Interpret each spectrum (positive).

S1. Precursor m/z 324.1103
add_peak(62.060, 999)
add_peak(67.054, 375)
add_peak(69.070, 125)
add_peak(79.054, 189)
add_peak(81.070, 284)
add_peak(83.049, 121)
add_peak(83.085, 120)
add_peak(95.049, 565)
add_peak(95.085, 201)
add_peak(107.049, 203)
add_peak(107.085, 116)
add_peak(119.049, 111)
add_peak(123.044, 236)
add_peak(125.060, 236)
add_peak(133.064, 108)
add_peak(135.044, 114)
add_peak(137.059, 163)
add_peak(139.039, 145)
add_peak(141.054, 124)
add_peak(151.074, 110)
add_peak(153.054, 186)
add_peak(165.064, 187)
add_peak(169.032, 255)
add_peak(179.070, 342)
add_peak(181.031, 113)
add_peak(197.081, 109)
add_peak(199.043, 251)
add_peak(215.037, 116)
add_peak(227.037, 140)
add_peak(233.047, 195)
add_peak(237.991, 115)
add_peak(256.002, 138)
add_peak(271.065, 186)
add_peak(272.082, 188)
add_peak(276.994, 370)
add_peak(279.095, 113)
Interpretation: Neutral losses: C3H9NO2 to 233.047. Candidate ion formulas, none certain: C12H22NO7S+ (82% of fragment height). Assuming C12H22NO7S+: assigned ions: 233.047 C9H13O5S+, 227.037 C10H11O4S+, 215.037 C9H11O4S+, 199.043 C9H11O3S+, 197.081 C10H13O4+, 181.031 C9H9O2S+, 179.070 C10H11O3+, 169.032 C8H9O2S+, 153.054 C8H9O3+, 151.074 C9H11O2+, 141.054 C7H9O3+, 139.039 C7H7O3+, 137.059 C8H9O2+, 135.044 C8H7O2+, 133.064 C9H9O+, 125.060 C7H9O2+, 123.044 C7H7O2+, 119.049 C8H7O+, 107.085 C8H11+, 107.049 C7H7O+, 95.085 C7H11+, 95.049 C6H7O+, 83.085 C6H11+, 83.049 C5H7O+, 81.070 C6H9+, 79.054 C6H7+, 69.070 C5H9+, 67.054 C5H7+, 62.060 C2H8NO+. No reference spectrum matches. Observed at 0.7 min.

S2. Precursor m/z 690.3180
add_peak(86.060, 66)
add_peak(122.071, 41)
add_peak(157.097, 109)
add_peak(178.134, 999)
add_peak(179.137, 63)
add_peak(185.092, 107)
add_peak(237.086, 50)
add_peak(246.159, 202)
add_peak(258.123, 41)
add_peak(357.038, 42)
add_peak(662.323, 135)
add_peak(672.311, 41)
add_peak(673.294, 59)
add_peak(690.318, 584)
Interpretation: Neutral losses: CO to 662.323. Candidate ion formulas, none certain: C36H42F2N7O5+ (100% of fragment height); C30H44N9O10+ (100% of fragment height). If right, neutral C36H41F2N7O5, [M+H]+. Assuming C36H42F2N7O5+: fragments: 673.294 C36H39F2N6O5+, 672.311 C36H40F2N7O4+, 662.323 C35H42F2N7O4+, 258.123 C14H16N3O2+, 246.159 C14H20N3O+, 237.086 C11H13N2O4+, 185.092 C8H13N2O3+, 178.134 C10H16N3+, 157.097 C7H13N2O2+, 86.060 C4H8NO+. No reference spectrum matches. Observed at 1.5 min.

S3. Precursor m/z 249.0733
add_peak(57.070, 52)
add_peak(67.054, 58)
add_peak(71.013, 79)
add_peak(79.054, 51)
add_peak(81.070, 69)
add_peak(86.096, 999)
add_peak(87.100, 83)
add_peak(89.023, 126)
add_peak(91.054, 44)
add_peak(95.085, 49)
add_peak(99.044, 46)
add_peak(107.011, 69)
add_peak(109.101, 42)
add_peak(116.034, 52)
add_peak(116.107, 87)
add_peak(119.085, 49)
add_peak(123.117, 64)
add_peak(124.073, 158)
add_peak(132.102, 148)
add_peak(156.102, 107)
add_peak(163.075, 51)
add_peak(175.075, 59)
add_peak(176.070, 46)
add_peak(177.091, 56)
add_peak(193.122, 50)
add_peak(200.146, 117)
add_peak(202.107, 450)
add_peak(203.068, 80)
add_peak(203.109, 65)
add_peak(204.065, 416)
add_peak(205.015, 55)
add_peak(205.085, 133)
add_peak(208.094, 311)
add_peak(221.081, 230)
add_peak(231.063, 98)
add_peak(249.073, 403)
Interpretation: Fragments with one fitting formula: 132.102 C6H14NO2+, 116.107 C6H14NO+, 116.034 C4H6NO3+, 89.023 C3H5O3+, 86.096 C5H12N+, 81.070 C6H9+, 79.054 C6H7+, 71.013 C3H3O2+, 67.054 C5H7+, 57.070 C4H9+. Formula: undetermined. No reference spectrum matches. Observed at 1.8 min.

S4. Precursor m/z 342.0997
add_peak(109.101, 23) C8H13+
add_peak(118.065, 20) C8H8N+
add_peak(121.028, 32) C7H5O2+
add_peak(130.050, 28) C5H8NO3+
add_peak(148.075, 92) C9H10NO+ (C6H10O5S lost)
add_peak(164.070, 51) C9H10NO2+ (C6H10O4S lost)
add_peak(176.069, 18) C10H10NO2+ (C5H10O4S lost)
add_peak(193.073, 68) C10H11NO3+•
add_peak(194.081, 130) C10H12NO3+ (C5H8O3S lost)
add_peak(206.081, 24) C11H12NO3+ (C4H8O3S lost)
add_peak(208.042, 31) C10H10NO2S+ (C5H10O4 lost)
add_peak(210.058, 19) C10H12NO2S+ (C5H8O4 lost)
add_peak(219.062, 34)
add_peak(220.042, 63) C11H10NO2S+ (C4H10O4 lost)
add_peak(222.058, 110) C11H12NO2S+ (C4H8O4 lost)
add_peak(238.053, 56) C11H12NO3S+ (C4H8O3 lost)
add_peak(250.052, 29) C12H12NO3S+ (C3H8O3 lost)
add_peak(252.032, 79) C11H10NO4S+ (C4H10O2 lost)
add_peak(252.069, 68) C12H14NO3S+ (C3H6O3 lost)
add_peak(264.068, 36) C13H14NO3S+ (C2H6O3 lost)
add_peak(266.048, 431) C12H12NO4S+ (C3H8O2 lost)
add_peak(267.051, 35)
add_peak(268.064, 56) C12H14NO4S+ (C3H6O2 lost)
add_peak(282.042, 22) C12H12NO5S+ (C3H8O lost)
add_peak(292.064, 43) C14H14NO4S+ (CH6O2 lost)
add_peak(297.065, 34)
add_peak(298.073, 74) C13H16NO5S+ (C2H4O lost)
add_peak(301.073, 20) C13H17O6S+ (C2H3N lost)
add_peak(310.073, 161) C14H16NO5S+ (CH4O lost)
add_peak(311.076, 18)
add_peak(342.100, 999) C15H20NO6S+ (precursor)
Interpretation: Ion formula probably C15H20NO6S+. (p = 0.78). Observed at 2.1 min.

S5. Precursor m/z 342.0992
add_peak(86.096, 35) C5H12N+
add_peak(118.065, 27) C8H8N+
add_peak(121.028, 27) C7H5O2+
add_peak(128.107, 28) C7H14NO+
add_peak(148.075, 149) C9H10NO+ (C6H10O5S lost)
add_peak(161.011, 35)
add_peak(164.070, 47) C9H10NO2+ (C6H10O4S lost)
add_peak(176.053, 26) C10H10NS+ (C5H10O6 lost)
add_peak(193.073, 112) C10H11NO3+•
add_peak(194.081, 196) C10H12NO3+ (C5H8O3S lost)
add_peak(206.081, 33) C11H12NO3+ (C4H8O3S lost)
add_peak(207.032, 26) C7H11O5S+ (C8H9NO lost)
add_peak(208.042, 29) C10H10NO2S+ (C5H10O4 lost)
add_peak(210.058, 35) C10H12NO2S+ (C5H8O4 lost)
add_peak(220.043, 105) C11H10NO2S+ (C4H10O4 lost)
add_peak(221.048, 31)
add_peak(222.058, 128) C11H12NO2S+ (C4H8O4 lost)
add_peak(225.043, 36) C7H13O6S+ (C8H7N lost)
add_peak(238.052, 59) C11H12NO3S+ (C4H8O3 lost)
add_peak(239.023, 33)
add_peak(251.023, 45)
add_peak(252.032, 97) C11H10NO4S+ (C4H10O2 lost)
add_peak(252.068, 80) C12H14NO3S+ (C3H6O3 lost)
add_peak(255.053, 26)
add_peak(264.068, 50) C13H14NO3S+ (C2H6O3 lost)
add_peak(266.048, 584) C12H12NO4S+ (C3H8O2 lost)
add_peak(267.051, 43)
add_peak(268.063, 36) C12H14NO4S+ (C3H6O2 lost)
add_peak(282.043, 25) C12H12NO5S+ (C3H8O lost)
add_peak(283.049, 65)
add_peak(292.063, 42) C14H14NO4S+ (CH6O2 lost)
add_peak(297.065, 34)
add_peak(298.074, 84) C13H16NO5S+ (C2H4O lost)
add_peak(310.074, 53) C14H16NO5S+ (CH4O lost)
add_peak(342.100, 999) C15H20NO6S+ (precursor)
Interpretation: Ion formula probably C15H20NO6S+. (p = 0.78). Observed at 2.5 min.

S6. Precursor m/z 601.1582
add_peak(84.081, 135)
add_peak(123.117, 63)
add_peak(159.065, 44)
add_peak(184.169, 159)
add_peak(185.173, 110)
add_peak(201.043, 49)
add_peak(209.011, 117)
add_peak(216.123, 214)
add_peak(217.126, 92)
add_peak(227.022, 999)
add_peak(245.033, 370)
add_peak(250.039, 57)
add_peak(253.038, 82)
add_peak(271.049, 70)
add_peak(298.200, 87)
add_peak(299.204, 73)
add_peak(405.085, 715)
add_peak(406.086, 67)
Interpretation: Fragments with one fitting formula: 123.117 C9H15+, 84.081 C5H10N+. Formula: undetermined. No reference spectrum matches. Observed at 2.7 min.

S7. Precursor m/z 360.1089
add_peak(70.029, 300) C3H4NO+
add_peak(74.096, 999) C4H12N+
add_peak(81.070, 180) C6H9+
add_peak(84.044, 146) C4H6NO+
add_peak(86.096, 591) C5H12N+
add_peak(87.044, 177) C4H7O2+
add_peak(95.049, 181) C6H7O+
add_peak(116.107, 170) C6H14NO+
add_peak(119.049, 309) C8H7O+
add_peak(122.027, 155) C3H8NO2S+
add_peak(123.116, 234) C9H15+
add_peak(130.049, 513) C5H8NO3+
add_peak(135.080, 339) C9H11O+
add_peak(137.060, 189) C8H9O2+
add_peak(144.101, 498) C7H14NO2+
add_peak(145.064, 238) C10H9O+
add_peak(145.105, 240)
add_peak(146.027, 147) C5H8NO2S+
add_peak(146.117, 251) C7H16NO2+
add_peak(161.059, 206) C10H9O2+ (C5H13NO5S lost)
add_peak(162.022, 159) C5H8NO3S+ (C10H14O4 lost)
add_peak(163.075, 308) C10H11O2+ (C5H11NO5S lost)
add_peak(165.089, 166)
add_peak(179.070, 311) C10H11O3+ (C5H11NO4S lost)
add_peak(181.086, 169) C10H13O3+ (C5H9NO4S lost)
add_peak(184.097, 151) C9H14NO3+ (C6H8O4S lost)
add_peak(189.102, 281)
add_peak(201.123, 145)
add_peak(217.097, 226)
add_peak(245.091, 222)
add_peak(247.128, 304)
add_peak(295.092, 146)
add_peak(300.054, 462) C12H14NO6S+ (C3H8O lost)
add_peak(313.102, 403)
add_peak(314.106, 155)
add_peak(331.113, 392)
Interpretation: Ion formula probably C15H22NO7S+. A better scan would help confirm this. (p = 0.73). Observed at 2.8 min.

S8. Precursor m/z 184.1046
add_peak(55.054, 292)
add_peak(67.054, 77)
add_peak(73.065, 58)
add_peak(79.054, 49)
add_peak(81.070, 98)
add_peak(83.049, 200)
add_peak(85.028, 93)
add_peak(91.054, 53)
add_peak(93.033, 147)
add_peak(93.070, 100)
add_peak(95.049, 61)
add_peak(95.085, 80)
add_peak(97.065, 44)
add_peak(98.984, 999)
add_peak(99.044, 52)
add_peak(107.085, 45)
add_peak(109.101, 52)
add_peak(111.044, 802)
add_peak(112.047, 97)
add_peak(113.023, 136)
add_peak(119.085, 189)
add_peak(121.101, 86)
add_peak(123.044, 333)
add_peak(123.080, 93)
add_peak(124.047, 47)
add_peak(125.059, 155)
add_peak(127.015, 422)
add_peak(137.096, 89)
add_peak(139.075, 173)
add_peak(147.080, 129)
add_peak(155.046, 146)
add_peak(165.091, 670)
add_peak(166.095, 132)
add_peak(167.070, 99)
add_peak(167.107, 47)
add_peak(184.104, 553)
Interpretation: The ion is C10H15O3+. The selected precursor is its M+1 isotope peak. (p = 0.95). Observed at 3.4 min.

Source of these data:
Source: Alternaria
Instrument: Q Exactive
Time: 3 weeks
Material: fungal culture extract
Method: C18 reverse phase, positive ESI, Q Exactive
Extract: ethyl acetate
Title: Chemical and Genetic Fungal Diversity
